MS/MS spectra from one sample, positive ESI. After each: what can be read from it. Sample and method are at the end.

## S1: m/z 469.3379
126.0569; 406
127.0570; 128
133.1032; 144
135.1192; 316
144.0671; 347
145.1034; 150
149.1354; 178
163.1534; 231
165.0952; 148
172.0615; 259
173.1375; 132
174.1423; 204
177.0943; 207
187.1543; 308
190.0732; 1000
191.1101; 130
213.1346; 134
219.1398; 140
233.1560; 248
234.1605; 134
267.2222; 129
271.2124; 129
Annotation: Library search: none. No confident formula. Eluted at 8.9 min.

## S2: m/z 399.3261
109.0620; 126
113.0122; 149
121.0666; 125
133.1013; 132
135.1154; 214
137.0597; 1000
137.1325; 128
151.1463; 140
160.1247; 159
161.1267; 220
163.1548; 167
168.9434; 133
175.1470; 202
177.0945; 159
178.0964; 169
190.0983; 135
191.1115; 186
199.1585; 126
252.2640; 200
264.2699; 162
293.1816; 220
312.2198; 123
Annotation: Ion formula probably C27H43O2+. Some main peaks are unassigned, so the spectrum may be mixed. Eluted at 9.7 min.

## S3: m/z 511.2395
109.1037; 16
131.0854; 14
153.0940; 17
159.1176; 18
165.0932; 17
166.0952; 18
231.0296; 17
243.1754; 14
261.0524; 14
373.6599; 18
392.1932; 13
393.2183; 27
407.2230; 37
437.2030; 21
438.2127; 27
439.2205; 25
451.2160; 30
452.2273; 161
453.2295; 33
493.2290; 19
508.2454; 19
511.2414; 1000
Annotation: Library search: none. No confident formula. Mass differences fit H2O to 493.2290, C2H4O2 to 451.2160. Fragments with one fitting formula: 159.1176 C12H15+, 131.0854 C10H11+. Eluted at 9.5 min.

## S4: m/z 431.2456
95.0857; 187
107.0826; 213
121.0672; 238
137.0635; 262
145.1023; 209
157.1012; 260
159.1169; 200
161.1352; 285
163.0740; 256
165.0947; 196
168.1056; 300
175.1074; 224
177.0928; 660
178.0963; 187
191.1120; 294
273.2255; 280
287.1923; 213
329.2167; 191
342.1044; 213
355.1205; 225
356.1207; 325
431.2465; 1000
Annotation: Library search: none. No confident formula. Fragments with one fitting formula: 159.1169 C12H15+, 157.1012 C12H13+, 95.0857 C7H11+. Eluted at 8.9 min.

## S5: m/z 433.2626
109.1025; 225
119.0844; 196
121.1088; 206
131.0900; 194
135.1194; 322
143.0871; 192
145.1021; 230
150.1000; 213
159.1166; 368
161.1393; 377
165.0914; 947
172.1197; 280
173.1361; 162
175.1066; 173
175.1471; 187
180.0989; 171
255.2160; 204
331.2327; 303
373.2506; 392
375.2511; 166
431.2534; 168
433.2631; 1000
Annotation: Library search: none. No confident formula. Fragments with one fitting formula: 161.1393 C6H17N4O+, 159.1166 C12H15+, 145.1021 C11H13+. Eluted at 9.1 min.

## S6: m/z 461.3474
95.0891; 100
119.0828; 85
122.1110; 98
133.1009; 85 = C10H13+
141.0676; 678
145.1017; 101 = C11H13+
149.0986; 462
149.1312; 85 = C11H17+
150.0997; 96
151.0711; 84
155.0090; 91
161.1391; 124 = C6H17N4O+
165.0941; 688
166.0932; 145
174.1336; 91
179.1066; 87 = C11H15O2+
185.1364; 88 = C6H18N4NaO+
189.1340; 125 = C7H17N4O2+
192.1128; 126 = C10H14N3O+
205.1223; 276 = C13H17O2+
442.3001; 90
461.3442; 1000 = C24H46N4NaO3+ precursor
Annotation: Ion formula probably C24H46N4NaO3+. Another ion of the same compound would help confirm this. Eluted at 9.0 min.

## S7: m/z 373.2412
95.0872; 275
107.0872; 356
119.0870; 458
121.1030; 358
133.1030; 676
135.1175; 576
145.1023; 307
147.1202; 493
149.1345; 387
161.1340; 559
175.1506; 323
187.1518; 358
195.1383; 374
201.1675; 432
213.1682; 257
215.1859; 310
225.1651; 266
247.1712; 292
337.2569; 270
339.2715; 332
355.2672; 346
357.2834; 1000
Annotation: Ion formula probably C17H33N4O5+. This spectrum alone may not be enough to confirm it. Eluted at 8.6 min.

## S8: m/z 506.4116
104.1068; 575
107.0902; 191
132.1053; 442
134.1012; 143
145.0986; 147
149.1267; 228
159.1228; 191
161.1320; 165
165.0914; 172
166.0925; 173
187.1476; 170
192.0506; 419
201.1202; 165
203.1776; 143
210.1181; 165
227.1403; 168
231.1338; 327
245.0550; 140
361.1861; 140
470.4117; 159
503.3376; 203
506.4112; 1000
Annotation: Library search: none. No confident formula. Fragments with one fitting formula: 161.1320 C12H17+, 159.1228 C6H15N4O+, 149.1267 C6H17N2O2+, 104.1068 C5H14NO+. Eluted at 9.2 min.

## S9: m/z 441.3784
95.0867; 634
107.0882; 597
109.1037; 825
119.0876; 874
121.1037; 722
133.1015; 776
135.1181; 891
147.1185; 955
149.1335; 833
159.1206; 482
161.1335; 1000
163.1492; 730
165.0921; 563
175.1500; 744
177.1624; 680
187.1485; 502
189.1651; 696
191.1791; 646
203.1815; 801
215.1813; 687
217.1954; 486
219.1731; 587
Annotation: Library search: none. No confident formula. Fragments with one fitting formula: 149.1335 C11H17+, 133.1015 C10H13+. Eluted at 9.4 min.

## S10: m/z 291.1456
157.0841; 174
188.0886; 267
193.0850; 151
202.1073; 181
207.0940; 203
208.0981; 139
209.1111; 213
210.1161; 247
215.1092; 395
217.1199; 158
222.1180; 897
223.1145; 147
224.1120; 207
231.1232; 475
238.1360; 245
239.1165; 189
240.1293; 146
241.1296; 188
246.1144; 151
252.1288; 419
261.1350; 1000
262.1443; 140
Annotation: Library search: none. No confident formula. Mass differences fit CH2O to 261.1350, C2H4O2 to 231.1232. Eluted at 8.9 min.

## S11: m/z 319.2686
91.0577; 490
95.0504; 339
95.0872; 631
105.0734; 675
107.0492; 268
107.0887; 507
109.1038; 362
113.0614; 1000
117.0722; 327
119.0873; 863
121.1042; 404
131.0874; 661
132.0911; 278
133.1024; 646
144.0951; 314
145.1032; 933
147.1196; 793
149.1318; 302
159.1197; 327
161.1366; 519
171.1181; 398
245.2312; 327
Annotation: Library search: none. No confident formula. Eluted at 8.5 min.

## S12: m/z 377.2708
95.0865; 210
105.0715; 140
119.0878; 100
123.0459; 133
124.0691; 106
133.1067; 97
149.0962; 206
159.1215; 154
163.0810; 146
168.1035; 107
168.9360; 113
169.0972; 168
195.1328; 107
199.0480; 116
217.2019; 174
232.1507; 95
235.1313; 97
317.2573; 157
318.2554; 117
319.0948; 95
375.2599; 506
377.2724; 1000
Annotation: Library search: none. No confident formula. Fragments with one fitting formula: 95.0865 C7H11+. Eluted at 9.2 min.

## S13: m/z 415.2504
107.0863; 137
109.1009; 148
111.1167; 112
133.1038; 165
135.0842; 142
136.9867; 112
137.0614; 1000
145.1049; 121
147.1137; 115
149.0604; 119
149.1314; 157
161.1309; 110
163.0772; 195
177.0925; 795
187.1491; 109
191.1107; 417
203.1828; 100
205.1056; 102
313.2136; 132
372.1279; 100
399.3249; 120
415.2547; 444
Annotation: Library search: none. Ranked ion formulas (unconfirmed): C22H39O5S+ (score 0.54, explains 88%). The first would be C22H38O5S as [M+H]+. Under C22H39O5S+: peaks explained: 313.2136 C21H29O2+, 203.1828 C12H27S+, 191.1107 C9H19O2S+, 187.1491 C14H19+, 177.0925 C8H17O2S+, 163.0772 C7H15O2S+, 161.1309 C12H17+, 149.1314 C11H17+, 149.0604 C9H9O2+, 145.1049 C8H17S+, 137.0614 C5H13O2S+, 135.0842 C6H15OS+, 133.1038 C7H17S+, 111.1167 C8H15+, 109.1009 C8H13+, 107.0863 C8H11+. Eluted at 9.6 min.

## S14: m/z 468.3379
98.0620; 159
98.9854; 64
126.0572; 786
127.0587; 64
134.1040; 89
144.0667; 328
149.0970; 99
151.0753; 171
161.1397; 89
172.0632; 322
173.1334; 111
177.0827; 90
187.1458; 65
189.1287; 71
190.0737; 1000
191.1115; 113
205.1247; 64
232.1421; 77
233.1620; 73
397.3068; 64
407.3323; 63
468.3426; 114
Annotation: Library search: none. No confident formula. Fragments with one fitting formula: 161.1397 C6H17N4O+. Eluted at 9.0 min.

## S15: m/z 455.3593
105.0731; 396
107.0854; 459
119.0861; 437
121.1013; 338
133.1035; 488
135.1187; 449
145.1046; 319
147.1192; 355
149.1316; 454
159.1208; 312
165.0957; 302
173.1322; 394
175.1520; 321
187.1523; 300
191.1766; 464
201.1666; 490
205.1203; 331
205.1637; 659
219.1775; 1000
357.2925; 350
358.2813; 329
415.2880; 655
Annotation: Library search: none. No confident formula. Fragments with one fitting formula: 173.1322 C13H17+, 121.1013 C9H13+, 119.0861 C9H11+, 107.0854 C8H11+. Eluted at 8.8 min.

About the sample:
The study covers: Homo sapiens, Rattus norvegicus
MS platform: maXis
Preparation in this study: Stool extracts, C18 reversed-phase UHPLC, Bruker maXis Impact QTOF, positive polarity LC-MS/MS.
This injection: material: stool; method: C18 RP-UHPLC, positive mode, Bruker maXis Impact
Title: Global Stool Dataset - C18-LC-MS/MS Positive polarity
Keywords: Stool
MassIVE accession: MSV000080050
